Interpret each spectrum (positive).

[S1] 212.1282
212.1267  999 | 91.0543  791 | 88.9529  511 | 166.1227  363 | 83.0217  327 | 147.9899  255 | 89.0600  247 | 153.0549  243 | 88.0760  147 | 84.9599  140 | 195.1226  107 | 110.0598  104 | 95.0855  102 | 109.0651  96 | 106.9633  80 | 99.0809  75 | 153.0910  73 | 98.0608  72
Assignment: Losses from the precursor: CH2O2 to 166.1227, C3H9N to 153.0549. Small ions: 153.0549 C8H9O3+, 109.0651 C7H9O+, 99.0809 C6H11O+, 98.0608 C5H8NO+, 95.0855 C7H11+, 91.0543 C7H7+, 89.0600 C4H9O2+, 88.0760 C4H10NO+. Often a marker: 91.0543 (benzyl or tropylium), 89.0600 (polyethylene glycol unit); isomers are possible. Elutes at 3.0 min.

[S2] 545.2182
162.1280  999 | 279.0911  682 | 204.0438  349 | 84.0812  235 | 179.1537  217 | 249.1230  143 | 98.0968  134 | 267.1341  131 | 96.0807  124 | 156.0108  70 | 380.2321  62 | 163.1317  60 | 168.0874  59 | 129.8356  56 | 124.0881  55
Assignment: Small ions: 162.1280 C11H16N+, 98.0968 C6H12N+, 96.0807 C6H10N+, 84.0812 C5H10N+. Often a marker: 84.0812 (lysine or pipecolate immonium); isomers are possible. Elutes at 3.0 min.

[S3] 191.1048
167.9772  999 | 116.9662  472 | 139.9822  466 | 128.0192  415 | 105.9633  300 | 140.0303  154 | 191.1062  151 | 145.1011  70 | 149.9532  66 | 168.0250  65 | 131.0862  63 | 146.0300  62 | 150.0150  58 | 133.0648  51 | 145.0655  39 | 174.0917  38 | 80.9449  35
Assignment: Small ions: 145.1011 C11H13+. Elutes at 3.6 min.
